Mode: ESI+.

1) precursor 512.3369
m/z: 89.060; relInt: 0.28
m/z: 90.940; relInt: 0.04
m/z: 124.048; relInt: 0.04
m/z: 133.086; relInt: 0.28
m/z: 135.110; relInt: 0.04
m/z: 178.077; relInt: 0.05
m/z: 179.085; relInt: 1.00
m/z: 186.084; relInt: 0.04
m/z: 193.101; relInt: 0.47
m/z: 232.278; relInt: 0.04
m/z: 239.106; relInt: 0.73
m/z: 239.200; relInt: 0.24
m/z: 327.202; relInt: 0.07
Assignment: Ion C31H46NO5+, likely [M+NH4]+ of C31H42O5; structure open. Confidence 0.85. Retention time: 319 s.
Peak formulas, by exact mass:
- 239.200 = C15H27O2+
- 239.106 = C16H15O2+
- 193.101 = C15H13+
- 179.085 = C14H11+

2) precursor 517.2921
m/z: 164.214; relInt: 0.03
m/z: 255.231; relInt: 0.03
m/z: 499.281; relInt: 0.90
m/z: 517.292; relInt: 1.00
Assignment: Best ion formula, uncertain: C31H42NaO5+. Another ion of the same compound would help confirm this. Confidence 0.75. Retention time: 319 s.
Peak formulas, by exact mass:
- 517.292 = C31H42NaO5+ precursor
- 499.281 = C31H40NaO4+ (H2O lost)

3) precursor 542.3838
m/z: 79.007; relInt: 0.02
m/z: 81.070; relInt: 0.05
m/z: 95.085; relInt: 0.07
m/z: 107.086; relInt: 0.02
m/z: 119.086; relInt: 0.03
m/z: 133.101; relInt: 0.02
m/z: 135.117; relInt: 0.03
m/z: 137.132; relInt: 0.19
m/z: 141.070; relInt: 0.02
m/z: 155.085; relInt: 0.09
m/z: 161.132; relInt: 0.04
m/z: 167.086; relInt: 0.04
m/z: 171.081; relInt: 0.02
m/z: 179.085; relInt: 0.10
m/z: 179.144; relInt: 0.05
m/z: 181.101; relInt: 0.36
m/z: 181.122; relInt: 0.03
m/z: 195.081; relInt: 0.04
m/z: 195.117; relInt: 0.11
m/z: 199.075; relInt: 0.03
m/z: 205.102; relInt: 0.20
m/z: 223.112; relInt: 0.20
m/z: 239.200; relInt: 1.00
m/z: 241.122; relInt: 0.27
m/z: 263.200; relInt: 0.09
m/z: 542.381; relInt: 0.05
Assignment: Best ion formula, uncertain: C33H52NO5+. Confidence 0.57. Retention time: 322 s.
Peak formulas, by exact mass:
- 542.381 = C33H52NO5+ precursor
- 263.200 = C17H27O2+
- 241.122 = C16H17O2+
- 239.200 = C15H27O2+
- 223.112 = C16H15O+
- 205.102 = C16H13+
- 195.117 = C15H15+
- 195.081 = C14H11O+
- 181.101 = C14H13+
- 179.144 = C12H19O+
- 179.085 = C14H11+
- 167.086 = C13H11+
- 155.085 = C12H11+
- 137.132 = C10H17+
- 95.085 = C7H11+
- 81.070 = C6H9+

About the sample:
Organism or sample type: Pseudomonas
MS platform: Q Exactive
Run details: fraction: 14
Data set: Fractions Pseudomonas
MassIVE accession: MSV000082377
